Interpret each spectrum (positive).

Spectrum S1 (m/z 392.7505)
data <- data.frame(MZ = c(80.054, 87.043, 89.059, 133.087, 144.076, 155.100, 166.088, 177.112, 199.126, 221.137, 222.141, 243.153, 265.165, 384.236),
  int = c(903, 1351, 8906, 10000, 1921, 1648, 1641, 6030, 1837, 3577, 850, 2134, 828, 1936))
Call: Low-mass fragments fit 89.059 C4H9O2+, 87.043 C4H7O2+. tR 3.2 min.

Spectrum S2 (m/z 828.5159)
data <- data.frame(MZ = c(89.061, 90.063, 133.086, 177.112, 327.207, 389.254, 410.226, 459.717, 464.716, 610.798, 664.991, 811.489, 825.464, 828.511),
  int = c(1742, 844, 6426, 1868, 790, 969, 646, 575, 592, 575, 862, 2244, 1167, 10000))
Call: Likely OCCOCCOCCOCCOCCOCCOCCOCCOCCOCCOCCOCCOCCOCCOCCOCCOCCOCCO (C36H74O19, [M+NH4]+). tR 3.3 min.
Peak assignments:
133.086 C6H13O3+ from *CCOCCOCCO
177.112 C8H17O4+ from *CCOCCOCCOCCO
389.254 C20H37O7+
410.226 C29H30O2+•
811.489 C36H75O19+
828.511 C36H78NO19+ (precursor)
Ranked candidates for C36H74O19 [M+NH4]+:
OCCOCCOCCOCCOCCOCCOCCOCCOCCOCCOCCOCCOCCOCCOCCOCCOCCOCCO 72%
not listed 28%

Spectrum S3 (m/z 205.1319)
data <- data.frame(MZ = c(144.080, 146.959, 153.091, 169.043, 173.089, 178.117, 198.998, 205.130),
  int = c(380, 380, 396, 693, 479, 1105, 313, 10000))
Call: Composition C10H18N2NaO+; not identified further. This scan alone may not settle the call. tR 3.2 min.

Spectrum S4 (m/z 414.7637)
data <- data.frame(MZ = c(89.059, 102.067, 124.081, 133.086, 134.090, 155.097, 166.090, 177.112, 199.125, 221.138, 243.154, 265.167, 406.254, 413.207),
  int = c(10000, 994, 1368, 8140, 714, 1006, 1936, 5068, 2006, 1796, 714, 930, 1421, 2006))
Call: Low-mass fragments fit 133.086 C6H13O3+, 89.059 C4H9O2+. tR 3.2 min.

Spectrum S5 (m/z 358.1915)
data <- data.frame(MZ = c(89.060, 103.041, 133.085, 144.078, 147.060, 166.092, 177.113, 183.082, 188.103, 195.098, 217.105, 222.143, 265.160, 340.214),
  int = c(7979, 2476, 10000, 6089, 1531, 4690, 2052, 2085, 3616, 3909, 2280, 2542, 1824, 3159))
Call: Low-mass fragments fit 89.060 C4H9O2+. tR 3.1 min.

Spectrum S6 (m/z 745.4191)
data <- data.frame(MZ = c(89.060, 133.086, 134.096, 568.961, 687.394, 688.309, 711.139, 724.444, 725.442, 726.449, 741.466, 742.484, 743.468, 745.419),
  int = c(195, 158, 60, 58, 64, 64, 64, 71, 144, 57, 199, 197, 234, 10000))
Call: Best ion formula, uncertain: C32H66NaO17+. This scan alone may not settle the call. tR 3.2 min.

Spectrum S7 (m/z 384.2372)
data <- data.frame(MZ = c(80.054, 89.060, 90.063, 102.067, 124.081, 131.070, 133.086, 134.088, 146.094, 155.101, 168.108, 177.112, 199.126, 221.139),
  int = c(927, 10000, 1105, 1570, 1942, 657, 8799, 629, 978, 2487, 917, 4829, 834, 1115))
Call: Low-mass fragments fit 133.086 C6H13O3+, 131.070 C6H11O3+, 89.060 C4H9O2+. Tentative formulas, best first: C20H34NO6+ (60% of fragment height). tR 3.2 min.

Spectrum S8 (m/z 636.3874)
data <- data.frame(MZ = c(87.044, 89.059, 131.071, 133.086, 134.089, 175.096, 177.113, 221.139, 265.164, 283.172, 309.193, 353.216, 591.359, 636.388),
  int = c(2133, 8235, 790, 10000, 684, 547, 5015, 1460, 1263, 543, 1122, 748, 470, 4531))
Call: Low-mass fragments fit 133.086 C6H13O3+, 89.059 C4H9O2+, 87.044 C4H7O2+. tR 3.0 min.

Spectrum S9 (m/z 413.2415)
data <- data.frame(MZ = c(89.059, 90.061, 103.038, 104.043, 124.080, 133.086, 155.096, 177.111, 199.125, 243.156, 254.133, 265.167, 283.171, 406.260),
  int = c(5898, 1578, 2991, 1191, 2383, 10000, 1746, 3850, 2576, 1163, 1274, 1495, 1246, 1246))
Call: Low-mass fragments fit 103.038 C4H7O3+, 89.059 C4H9O2+. tR 3.3 min.

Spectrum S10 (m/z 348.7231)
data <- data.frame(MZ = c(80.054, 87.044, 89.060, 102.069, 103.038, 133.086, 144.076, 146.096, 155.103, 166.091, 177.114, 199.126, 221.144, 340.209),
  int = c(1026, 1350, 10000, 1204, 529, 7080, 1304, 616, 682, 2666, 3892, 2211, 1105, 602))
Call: Low-mass fragments fit 146.096 C10H12N+, 133.086 C6H13O3+, 89.060 C4H9O2+, 87.044 C4H7O2+. tR 3.1 min.

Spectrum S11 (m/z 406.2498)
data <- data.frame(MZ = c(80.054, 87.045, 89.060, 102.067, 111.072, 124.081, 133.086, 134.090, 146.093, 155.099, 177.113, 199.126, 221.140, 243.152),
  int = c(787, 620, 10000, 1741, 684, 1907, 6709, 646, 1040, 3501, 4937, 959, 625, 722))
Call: Low-mass fragments fit 89.060 C4H9O2+, 87.045 C4H7O2+. tR 3.3 min.

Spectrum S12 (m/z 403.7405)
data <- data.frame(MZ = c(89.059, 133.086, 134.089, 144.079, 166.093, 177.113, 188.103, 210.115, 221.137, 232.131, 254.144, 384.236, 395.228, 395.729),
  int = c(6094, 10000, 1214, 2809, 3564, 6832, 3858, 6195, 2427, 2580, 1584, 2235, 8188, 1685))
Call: Low-mass fragments fit 133.086 C6H13O3+, 89.059 C4H9O2+. tR 3.2 min.

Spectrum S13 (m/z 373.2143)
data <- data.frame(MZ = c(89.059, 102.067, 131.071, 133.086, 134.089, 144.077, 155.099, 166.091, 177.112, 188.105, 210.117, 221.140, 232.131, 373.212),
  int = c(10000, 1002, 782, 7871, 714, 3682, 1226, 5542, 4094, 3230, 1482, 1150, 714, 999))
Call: Reads as magnesium adduct ion (MgC11H33N4O8+). tR 3.1 min.

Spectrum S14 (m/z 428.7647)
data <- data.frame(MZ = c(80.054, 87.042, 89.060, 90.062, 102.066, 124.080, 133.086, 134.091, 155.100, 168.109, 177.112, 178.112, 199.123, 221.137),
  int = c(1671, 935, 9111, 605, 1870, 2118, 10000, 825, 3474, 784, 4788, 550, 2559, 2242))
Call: Low-mass fragments fit 133.086 C6H13O3+, 89.060 C4H9O2+. tR 3.3 min.

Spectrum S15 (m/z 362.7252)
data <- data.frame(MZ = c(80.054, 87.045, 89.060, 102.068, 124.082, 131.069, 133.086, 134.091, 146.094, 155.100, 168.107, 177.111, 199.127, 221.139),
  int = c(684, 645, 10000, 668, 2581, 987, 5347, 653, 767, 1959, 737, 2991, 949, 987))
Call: Low-mass fragments fit 89.060 C4H9O2+, 87.045 C4H7O2+. tR 3.2 min.

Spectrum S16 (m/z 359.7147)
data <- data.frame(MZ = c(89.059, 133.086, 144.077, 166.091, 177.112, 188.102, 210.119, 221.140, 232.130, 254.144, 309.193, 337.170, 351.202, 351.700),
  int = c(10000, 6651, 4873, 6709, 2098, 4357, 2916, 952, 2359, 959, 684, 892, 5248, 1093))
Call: Low-mass fragments fit 133.086 C6H13O3+, 89.059 C4H9O2+. tR 3.1 min.

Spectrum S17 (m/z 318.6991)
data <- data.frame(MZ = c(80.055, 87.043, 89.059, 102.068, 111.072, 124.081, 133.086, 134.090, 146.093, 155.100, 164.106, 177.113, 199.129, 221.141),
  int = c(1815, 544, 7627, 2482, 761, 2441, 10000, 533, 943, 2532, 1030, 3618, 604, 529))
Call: Low-mass fragments fit 89.059 C4H9O2+, 87.043 C4H7O2+. tR 3.0 min.

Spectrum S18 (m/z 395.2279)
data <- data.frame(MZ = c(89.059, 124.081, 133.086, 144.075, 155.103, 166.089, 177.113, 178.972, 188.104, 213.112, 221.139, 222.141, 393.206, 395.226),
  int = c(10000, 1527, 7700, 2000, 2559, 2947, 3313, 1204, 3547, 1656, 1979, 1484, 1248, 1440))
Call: Low-mass fragments fit 133.086 C6H13O3+, 89.059 C4H9O2+. tR 3.2 min.

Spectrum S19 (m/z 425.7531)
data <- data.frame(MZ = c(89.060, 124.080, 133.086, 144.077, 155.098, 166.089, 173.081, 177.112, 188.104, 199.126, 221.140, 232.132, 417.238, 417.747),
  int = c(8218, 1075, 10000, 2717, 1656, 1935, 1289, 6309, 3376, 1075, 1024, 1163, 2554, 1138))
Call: Low-mass fragments fit 133.086 C6H13O3+, 89.060 C4H9O2+. tR 3.3 min.

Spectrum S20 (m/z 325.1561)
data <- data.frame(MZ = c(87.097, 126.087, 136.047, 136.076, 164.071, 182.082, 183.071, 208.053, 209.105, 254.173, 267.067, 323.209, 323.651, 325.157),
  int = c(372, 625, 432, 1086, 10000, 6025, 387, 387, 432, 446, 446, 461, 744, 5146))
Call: Low-mass fragments fit 136.076 C8H10NO+. Tentative formulas, best first: C16H22FN2O4+ (62% of fragment height). Top candidate: [M+H]+ of C16H21FN2O4. tR 3.0 min.

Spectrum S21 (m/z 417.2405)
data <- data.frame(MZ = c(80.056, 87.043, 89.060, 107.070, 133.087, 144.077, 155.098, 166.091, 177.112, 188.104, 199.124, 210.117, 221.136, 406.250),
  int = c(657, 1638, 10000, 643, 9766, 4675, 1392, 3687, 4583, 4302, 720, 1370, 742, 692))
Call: Low-mass fragments fit 133.087 C6H13O3+, 107.070 C4H11O3+, 89.060 C4H9O2+, 87.043 C4H7O2+. Tentative formulas, best first: C21H38O6P+ (77% of fragment height). tR 3.2 min.

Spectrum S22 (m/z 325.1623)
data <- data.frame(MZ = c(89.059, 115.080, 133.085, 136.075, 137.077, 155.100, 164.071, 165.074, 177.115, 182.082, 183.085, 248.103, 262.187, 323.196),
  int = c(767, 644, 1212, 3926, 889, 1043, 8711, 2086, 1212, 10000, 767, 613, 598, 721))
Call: Best ion formula, uncertain: C15H26NaO6+. Another ion of the same compound would help confirm this. Much of the strong signal is not assigned to this ion. tR 3.0 min.

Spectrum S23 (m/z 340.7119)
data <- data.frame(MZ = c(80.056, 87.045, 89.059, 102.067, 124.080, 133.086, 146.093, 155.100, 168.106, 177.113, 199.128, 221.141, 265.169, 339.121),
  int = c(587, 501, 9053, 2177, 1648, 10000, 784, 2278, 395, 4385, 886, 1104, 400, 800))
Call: Low-mass fragments fit 89.059 C4H9O2+, 87.045 C4H7O2+. tR 3.1 min.

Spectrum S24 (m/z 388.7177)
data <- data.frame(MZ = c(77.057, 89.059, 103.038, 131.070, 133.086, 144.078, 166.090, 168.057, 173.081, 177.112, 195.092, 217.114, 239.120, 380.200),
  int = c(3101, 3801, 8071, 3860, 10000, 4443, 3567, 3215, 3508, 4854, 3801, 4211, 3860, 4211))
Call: Low-mass fragments fit 133.086 C6H13O3+, 103.038 C4H7O3+, 89.059 C4H9O2+. tR 3.2 min.

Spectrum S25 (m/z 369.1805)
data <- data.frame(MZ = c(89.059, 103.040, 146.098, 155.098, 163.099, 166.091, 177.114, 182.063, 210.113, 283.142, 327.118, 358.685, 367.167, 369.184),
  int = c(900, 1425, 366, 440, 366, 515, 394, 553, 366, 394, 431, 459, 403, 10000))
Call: Low-mass fragments fit 103.040 C4H7O3+, 89.059 C4H9O2+. tR 3.1 min.

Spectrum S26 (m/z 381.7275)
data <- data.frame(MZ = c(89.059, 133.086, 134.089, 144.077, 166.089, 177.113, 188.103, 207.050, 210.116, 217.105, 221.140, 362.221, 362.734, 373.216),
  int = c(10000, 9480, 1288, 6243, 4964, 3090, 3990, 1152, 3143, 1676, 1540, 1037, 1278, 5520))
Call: Low-mass fragments fit 133.086 C6H13O3+, 89.059 C4H9O2+. tR 3.1 min.

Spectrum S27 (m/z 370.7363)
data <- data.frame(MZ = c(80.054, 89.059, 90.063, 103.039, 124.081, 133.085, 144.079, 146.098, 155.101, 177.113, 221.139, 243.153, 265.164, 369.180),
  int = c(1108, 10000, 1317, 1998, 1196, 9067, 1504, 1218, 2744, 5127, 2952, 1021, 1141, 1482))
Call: Low-mass fragments fit 103.039 C4H7O3+, 89.059 C4H9O2+. tR 3.2 min.

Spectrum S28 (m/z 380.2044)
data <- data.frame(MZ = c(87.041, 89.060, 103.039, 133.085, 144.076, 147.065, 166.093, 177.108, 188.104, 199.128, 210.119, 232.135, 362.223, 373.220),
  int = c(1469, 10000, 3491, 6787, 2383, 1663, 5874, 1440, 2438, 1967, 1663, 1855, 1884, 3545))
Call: Low-mass fragments fit 144.076 C5H10N3O2+, 103.039 C4H7O3+, 89.060 C4H9O2+. tR 3.2 min.

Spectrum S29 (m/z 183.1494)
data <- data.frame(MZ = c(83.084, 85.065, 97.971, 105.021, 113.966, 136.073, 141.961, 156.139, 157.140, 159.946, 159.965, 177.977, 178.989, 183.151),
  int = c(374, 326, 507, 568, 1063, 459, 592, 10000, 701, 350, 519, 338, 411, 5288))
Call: Neutral losses: HCN to 156.139. Low-mass fragments fit 156.139 C9H18NO+. Tentative formulas, best first: C10H19N2O+ (30% of fragment height). tR 3.2 min.

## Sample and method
Species: Homo sapiens
Acquired on: maXis impact HD
Method: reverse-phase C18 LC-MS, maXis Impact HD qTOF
Extract: 90% ethanol-water
Material: stool (fecal swab)
Data set: American Gut Phase 1 - Metabolomics
Tags: human, stool, fecal, metabolome
